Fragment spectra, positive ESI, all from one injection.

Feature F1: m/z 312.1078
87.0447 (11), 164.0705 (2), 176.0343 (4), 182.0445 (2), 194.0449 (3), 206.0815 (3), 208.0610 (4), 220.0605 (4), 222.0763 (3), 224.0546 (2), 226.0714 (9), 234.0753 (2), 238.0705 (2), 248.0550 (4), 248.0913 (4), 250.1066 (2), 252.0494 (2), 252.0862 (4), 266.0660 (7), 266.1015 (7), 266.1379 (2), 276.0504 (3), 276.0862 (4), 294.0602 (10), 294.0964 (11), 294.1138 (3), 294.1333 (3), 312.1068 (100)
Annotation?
Losses from the precursor: C2H6O to 266.0660. Fragments with one fitting formula: 87.0447 C4H7O2+. Eluted at 1.1 min.

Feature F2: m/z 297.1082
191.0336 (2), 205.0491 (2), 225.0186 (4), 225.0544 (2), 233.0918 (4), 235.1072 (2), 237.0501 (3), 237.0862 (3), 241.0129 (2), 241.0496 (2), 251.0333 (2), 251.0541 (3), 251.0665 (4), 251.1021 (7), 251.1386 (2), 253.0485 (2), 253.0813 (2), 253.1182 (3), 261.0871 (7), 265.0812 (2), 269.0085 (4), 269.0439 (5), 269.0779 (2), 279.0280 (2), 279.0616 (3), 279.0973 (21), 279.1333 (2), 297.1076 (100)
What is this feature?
Losses from the precursor: 2 H2O to 261.0871, C2H6O to 251.0665. Eluted at 1.1 min.

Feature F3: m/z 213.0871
70.0657 (3, C4H8N+ (loss of C5H5NO4)), 113.0348 (2, C4H5N2O2+ (loss of C5H8O2)), 125.0233 (2, C6H5O3+ (loss of C3H8N2O)), 129.0334 (3), 129.0698 (3), 139.0392 (3, C7H7O3+ (loss of C2H6N2O)), 141.0699 (2), 153.0180 (2, C7H5O4+ (loss of C2H8N2)), 153.0662 (4, C7H9N2O2+ (loss of C2H4O2)), 157.0281 (3), 157.0651 (6), 157.1011 (2), 167.0343 (6, C8H7O4+ (loss of CH6N2)), 167.0453 (2, C7H7N2O3+ (loss of C2H6O)), 167.0702 (2), 167.0814 (8, C8H11N2O2+ (loss of CH2O2)), 167.1186 (4), 168.0294 (8, C7H6NO4+ (loss of C2H7N)), 169.0971 (3, C8H13N2O2+ (loss of CO2)), 185.0237 (4), 185.0441 (2), 185.0600 (12), 185.0954 (2), 195.0294 (4), 195.0763 (11, C9H11N2O3+ (loss of H2O)), 195.1126 (2), 203.0337 (2), 213.0867 (100, precursor)
Which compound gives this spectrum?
C9H13N2O4+; most likely C9H12N2O4 as [M+H]+. No structure assigned. Eluted at 1.1 min.
Chance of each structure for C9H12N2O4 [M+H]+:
O=C(O)CC1NC(=O)C2CCCN2C1=O: 8%
3-[3-(2-carboxyethyl)imidazol-3-ium-1-yl]propanoic acid, O=C([O-])CC[n+]1ccn(CCC(=O)O)c1: 3%
not listed: 89%

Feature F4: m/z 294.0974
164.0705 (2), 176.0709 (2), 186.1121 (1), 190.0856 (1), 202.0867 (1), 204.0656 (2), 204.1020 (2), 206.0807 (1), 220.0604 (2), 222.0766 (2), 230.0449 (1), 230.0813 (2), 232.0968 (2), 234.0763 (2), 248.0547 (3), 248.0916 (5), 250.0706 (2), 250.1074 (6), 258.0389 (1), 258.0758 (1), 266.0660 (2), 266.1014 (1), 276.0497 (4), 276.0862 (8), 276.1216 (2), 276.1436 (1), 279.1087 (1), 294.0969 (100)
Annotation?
C14H16NO6+; most likely C14H15NO6 as [M+H]+. No structure assigned. Eluted at 1.2 min.

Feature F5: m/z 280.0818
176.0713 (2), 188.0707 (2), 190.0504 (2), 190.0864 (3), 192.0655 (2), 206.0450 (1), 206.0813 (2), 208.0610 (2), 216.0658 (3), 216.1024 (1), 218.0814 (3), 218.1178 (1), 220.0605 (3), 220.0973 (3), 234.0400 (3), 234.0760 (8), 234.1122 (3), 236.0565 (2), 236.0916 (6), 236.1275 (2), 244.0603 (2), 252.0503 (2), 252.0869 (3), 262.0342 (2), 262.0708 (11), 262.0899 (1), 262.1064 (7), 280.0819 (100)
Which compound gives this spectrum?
C13H14NO6+; most likely C13H13NO6 as [M+H]+. No structure assigned. Eluted at 1.2 min.

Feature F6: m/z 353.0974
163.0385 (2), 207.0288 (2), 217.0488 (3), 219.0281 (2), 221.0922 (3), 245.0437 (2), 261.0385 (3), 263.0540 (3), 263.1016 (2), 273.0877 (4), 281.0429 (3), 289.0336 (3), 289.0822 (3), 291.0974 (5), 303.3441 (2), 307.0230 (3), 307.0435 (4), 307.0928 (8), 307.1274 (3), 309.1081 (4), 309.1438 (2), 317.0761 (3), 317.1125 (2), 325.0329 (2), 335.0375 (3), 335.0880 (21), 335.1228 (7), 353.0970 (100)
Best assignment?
Losses from the precursor: H2O to 335.0880, CO2 to 309.1081, CH2O2 to 307.0928, CH2O2 + H2O to 289.0822. Eluted at 1.2 min.

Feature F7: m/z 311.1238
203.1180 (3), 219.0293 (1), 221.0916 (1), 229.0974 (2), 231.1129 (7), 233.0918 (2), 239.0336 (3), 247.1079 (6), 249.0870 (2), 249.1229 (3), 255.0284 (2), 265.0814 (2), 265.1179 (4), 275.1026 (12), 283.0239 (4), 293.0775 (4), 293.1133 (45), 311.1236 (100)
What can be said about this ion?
C14H19N2O6+; most likely C14H18N2O6 as [M+H]+. No structure assigned. Eluted at 1.2 min.

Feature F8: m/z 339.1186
191.0344 (2, C10H7O4+ (loss of C5H12N2O3)), 203.0819 (3, C11H11N2O2+ (loss of C4H8O5)), 207.0290 (2, C10H7O5+ (loss of C5H12N2O2)), 219.2608 (3), 231.0771 (2, C12H11N2O3+ (loss of C3H8O4)), 231.1134 (3, C13H15N2O2+ (loss of C2H4O5)), 239.0340 (2), 249.0879 (2, C12H13N2O4+ (loss of C3H6O3)), 259.1076 (6), 261.0872 (2, C13H13N2O4+ (loss of C2H6O3)), 267.0297 (5), 275.1025 (7), 277.0831 (2, C13H13N2O5+ (loss of C2H6O2)), 277.1183 (4), 279.0982 (2, C13H15N2O5+ (loss of C2H4O2)), 283.0236 (2), 293.0082 (2), 293.0289 (3), 293.0446 (2), 293.0789 (2, C13H13N2O6+ (loss of C2H6O)), 293.1136 (5, C14H17N2O5+ (loss of CH2O2)), 295.0934 (2, C13H15N2O6+ (loss of C2H4O)), 303.0974 (11), 303.3317 (3), 311.0198 (3), 321.0755 (8), 321.1082 (46, C15H17N2O6+ (loss of H2O)), 339.1197 (100, precursor)
What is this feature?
C15H19N2O7+; most likely C15H18N2O7 as [M+H]+. No structure assigned. Eluted at 1.2 min.

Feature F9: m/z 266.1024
162.0549 (1, C9H8NO2+ (loss of C4H8O3)), 164.0705 (1, C9H10NO2+ (loss of C4H6O3)), 166.0500 (1, C8H8NO3+ (loss of C5H8O2)), 174.0550 (1, C10H8NO2+ (loss of C3H8O3)), 176.0707 (3, C10H10NO2+ (loss of C3H6O3)), 178.0503 (2, C9H8NO3+ (loss of C4H8O2)), 178.0863 (2, C10H12NO2+ (loss of C3H4O3)), 192.0657 (3, C10H10NO3+ (loss of C3H6O2)), 192.1018 (1, C11H14NO2+ (loss of C2H2O3)), 194.0813 (2, C10H12NO3+ (loss of C3H4O2)), 202.0500 (1, C11H8NO3+ (loss of C2H8O2)), 202.0861 (1), 204.0659 (2, C11H10NO3+ (loss of C2H6O2)), 204.1020 (2, C12H14NO2+ (loss of CH2O3)), 206.0447 (2, C10H8NO4+ (loss of C3H8O)), 206.0814 (2, C11H12NO3+ (loss of C2H4O2)), 220.0605 (7, C11H10NO4+ (loss of C2H6O)), 220.0969 (6, C12H14NO3+ (loss of CH2O2)), 222.0762 (4, C11H12NO4+ (loss of C2H4O)), 222.1127 (4, C12H16NO3+ (loss of CO2)), 230.0811 (1), 238.0710 (5, C11H12NO5+ (loss of C2H4)), 238.1075 (2, C12H16NO4+ (loss of CO)), 248.0184 (3), 248.0552 (6), 248.0916 (10), 248.1275 (1), 266.1019 (100, precursor)
What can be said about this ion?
Composition C13H16NO5+; not identified further. Eluted at 1.2 min.

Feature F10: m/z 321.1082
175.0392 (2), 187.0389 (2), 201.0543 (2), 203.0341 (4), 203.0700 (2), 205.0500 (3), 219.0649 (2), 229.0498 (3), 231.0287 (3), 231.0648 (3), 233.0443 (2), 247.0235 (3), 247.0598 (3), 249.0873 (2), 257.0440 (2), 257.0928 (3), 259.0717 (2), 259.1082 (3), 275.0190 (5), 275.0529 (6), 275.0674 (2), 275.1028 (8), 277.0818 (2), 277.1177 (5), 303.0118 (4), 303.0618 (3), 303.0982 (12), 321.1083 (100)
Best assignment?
C15H17N2O6+; most likely C15H16N2O6 as [M+H]+. No structure assigned. Eluted at 1.3 min.

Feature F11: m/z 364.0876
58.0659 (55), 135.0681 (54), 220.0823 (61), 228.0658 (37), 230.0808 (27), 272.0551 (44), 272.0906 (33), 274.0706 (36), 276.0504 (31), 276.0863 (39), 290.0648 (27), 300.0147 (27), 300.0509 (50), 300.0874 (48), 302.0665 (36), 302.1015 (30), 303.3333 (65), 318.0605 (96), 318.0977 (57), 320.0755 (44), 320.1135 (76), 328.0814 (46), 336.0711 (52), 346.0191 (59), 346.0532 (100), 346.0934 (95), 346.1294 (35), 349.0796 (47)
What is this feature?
Fragments with one fitting formula: 58.0659 C3H8N+. Eluted at 1.3 min.

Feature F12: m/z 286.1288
136.0761 (2, C8H10NO+ (loss of C5H10O5)), 166.0500 (2, C8H8NO3+ (loss of C5H12O3)), 180.0661 (2, C9H10NO3+ (loss of C4H10O3)), 180.1022 (3, C10H14NO2+ (loss of C3H6O4)), 194.0815 (3, C10H12NO3+ (loss of C3H8O3)), 204.1025 (3, C12H14NO2+ (loss of CH6O4)), 208.0609 (2, C10H10NO4+ (loss of C3H10O2)), 208.0970 (4, C11H14NO3+ (loss of C2H6O3)), 212.0922 (2, C10H14NO4+ (loss of C3H6O2)), 222.0763 (3, C11H12NO4+ (loss of C2H8O2)), 222.1123 (8), 226.0712 (3, C10H12NO5+ (loss of C3H8O)), 226.1075 (14, C11H16NO4+ (loss of C2H4O2)), 232.0247 (3), 240.0654 (2), 240.0869 (7, C11H14NO5+ (loss of C2H6O)), 240.0991 (2), 240.1232 (17, C12H18NO4+ (loss of CH2O2)), 242.0448 (2), 242.0807 (4), 250.0715 (2), 250.1073 (4), 258.0767 (3), 268.0608 (2), 268.0811 (8), 268.1171 (10), 269.9785 (2), 286.1289 (100, precursor)
Which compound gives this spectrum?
Best ion formula, uncertain: C13H20NO6+. Eluted at 1.3 min.

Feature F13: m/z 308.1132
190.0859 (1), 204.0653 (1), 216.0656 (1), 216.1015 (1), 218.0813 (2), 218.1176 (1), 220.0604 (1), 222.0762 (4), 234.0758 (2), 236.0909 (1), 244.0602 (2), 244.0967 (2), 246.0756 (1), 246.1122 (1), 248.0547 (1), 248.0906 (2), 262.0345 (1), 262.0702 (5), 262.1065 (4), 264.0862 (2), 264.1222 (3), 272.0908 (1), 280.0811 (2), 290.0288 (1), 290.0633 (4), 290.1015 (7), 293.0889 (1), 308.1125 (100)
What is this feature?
Best ion formula, uncertain: C15H18NO6+. Eluted at 1.3 min.

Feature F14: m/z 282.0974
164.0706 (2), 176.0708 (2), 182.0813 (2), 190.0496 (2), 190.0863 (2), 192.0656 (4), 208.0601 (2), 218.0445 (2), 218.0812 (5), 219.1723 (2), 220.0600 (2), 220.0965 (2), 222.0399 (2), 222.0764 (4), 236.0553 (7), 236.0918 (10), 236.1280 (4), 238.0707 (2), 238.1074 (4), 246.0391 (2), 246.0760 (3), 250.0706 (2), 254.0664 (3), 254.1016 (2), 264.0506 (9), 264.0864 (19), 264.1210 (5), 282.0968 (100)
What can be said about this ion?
C13H16NO6+; most likely C13H15NO6 as [M+H]+. No structure assigned. Eluted at 1.3 min.

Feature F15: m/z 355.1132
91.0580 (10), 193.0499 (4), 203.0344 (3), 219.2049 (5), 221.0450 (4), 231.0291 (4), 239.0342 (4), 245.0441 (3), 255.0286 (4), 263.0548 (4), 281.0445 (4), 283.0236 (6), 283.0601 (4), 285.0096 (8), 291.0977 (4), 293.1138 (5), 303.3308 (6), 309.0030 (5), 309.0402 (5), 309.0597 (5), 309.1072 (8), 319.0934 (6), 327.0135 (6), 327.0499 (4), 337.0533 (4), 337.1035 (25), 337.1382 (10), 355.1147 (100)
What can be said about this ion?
Losses from the precursor: H2O to 337.1035, 2 H2O to 319.0934, CH2O2 + H2O to 291.0977. Eluted at 1.3 min.

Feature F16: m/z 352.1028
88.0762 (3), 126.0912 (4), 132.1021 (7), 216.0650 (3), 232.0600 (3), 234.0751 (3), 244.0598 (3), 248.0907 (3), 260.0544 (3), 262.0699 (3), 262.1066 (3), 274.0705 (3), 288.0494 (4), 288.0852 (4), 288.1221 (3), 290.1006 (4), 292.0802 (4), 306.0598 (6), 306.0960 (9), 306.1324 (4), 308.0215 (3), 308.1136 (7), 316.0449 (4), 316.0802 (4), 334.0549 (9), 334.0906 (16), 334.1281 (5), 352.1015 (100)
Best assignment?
Losses from the precursor: CO2 to 308.1136. Fragments with one fitting formula: 132.1021 C6H14NO2+, 88.0762 C4H10NO+. Eluted at 1.3 min.

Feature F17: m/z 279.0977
161.0599 (2, C10H9O2+ (loss of C3H6N2O3)), 187.0394 (2, C11H7O3+ (loss of C2H8N2O2)), 189.0547 (3, C11H9O3+ (loss of C2H6N2O2)), 189.1023 (2, C11H13N2O+ (loss of C2H2O4)), 191.0340 (2, C10H7O4+ (loss of C3H8N2O)), 205.0496 (4, C11H9O4+ (loss of C2H6N2O)), 207.0651 (2, C11H11O4+ (loss of C2H4N2O)), 215.0337 (2), 215.0816 (2, C12H11N2O2+ (loss of CH2O2 + H2O)), 217.0496 (2, C12H9O4+ (loss of CH6N2O)), 217.0970 (3), 219.0288 (3, C11H7O5+ (loss of C2H8N2)), 219.0400 (4, C10H7N2O4+ (loss of C3H8O)), 219.0561 (2), 219.0765 (2, C11H11N2O3+ (loss of C2H4O2)), 233.0445 (9, C12H9O5+ (loss of CH6N2)), 233.0562 (3, C11H9N2O4+ (loss of C2H6O)), 233.0920 (9), 235.0597 (2), 235.0719 (3, C11H11N2O4+ (loss of C2H4O)), 235.1074 (6), 251.0544 (2), 251.0655 (2), 251.1025 (6), 261.0373 (3), 261.0525 (3), 261.0874 (14, C13H13N2O4+ (loss of H2O)), 279.0972 (100, precursor)
Best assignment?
Best ion formula, uncertain: C13H15N2O5+. Eluted at 1.4 min.

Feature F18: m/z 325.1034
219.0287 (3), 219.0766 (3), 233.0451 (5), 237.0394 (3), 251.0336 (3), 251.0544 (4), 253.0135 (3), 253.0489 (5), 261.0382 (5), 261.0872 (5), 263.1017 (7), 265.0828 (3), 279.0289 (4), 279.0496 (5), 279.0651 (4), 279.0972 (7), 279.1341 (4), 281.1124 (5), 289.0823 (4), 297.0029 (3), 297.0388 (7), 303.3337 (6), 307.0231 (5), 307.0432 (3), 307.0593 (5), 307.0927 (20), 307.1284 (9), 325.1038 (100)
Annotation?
Losses from the precursor: 2 H2O to 289.0823, C2H4O2 to 265.0828. Eluted at 1.4 min.

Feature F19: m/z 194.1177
58.0659 (4, C3H8N+ (loss of C8H8O2)), 120.0449 (1, C7H6NO+ (loss of C4H10O)), 122.0605 (1, C7H8NO+ (loss of C4H8O)), 122.0968 (1), 134.0602 (1, C8H8NO+ (loss of C3H8O)), 135.0443 (22, C8H7O2+ (loss of C3H9N)), 138.0554 (1, C7H8NO2+ (loss of C4H8)), 138.0916 (1), 140.0706 (1, C7H10NO2+ (loss of C4H6)), 148.0395 (3), 148.0475 (1), 148.0759 (5, C9H10NO+ (loss of C2H6O)), 148.1121 (1), 149.0601 (1), 150.0552 (1, C8H8NO2+ (loss of C3H8)), 150.0915 (1, C9H12NO+ (loss of C2H4O)), 152.0709 (2, C8H10NO2+ (loss of C3H6)), 166.0502 (7), 166.0586 (1), 166.0865 (5, C9H12NO2+ (loss of C2H4)), 168.0657 (1), 171.0145 (1), 176.0345 (4), 176.0432 (1), 176.0708 (6), 176.1072 (1, C11H14NO+ (loss of H2O)), 188.9246 (1), 194.1178 (100, precursor)
Which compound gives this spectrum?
C11H16NO2+; most likely C11H15NO2 as [M+H]+. No structure assigned. Eluted at 1.4 min.

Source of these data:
MS platform: Orbitrap QExactive HF
Study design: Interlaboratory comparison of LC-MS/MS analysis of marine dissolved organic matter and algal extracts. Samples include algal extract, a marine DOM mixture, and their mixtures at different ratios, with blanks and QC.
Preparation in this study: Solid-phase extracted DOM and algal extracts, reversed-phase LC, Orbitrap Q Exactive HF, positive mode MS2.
Sample: material: Suwannee River NOM reference standard; run type: standard
Project: DOM Interlab-LCMS 2021 - lab15
Keywords: DOM, Interlab Study
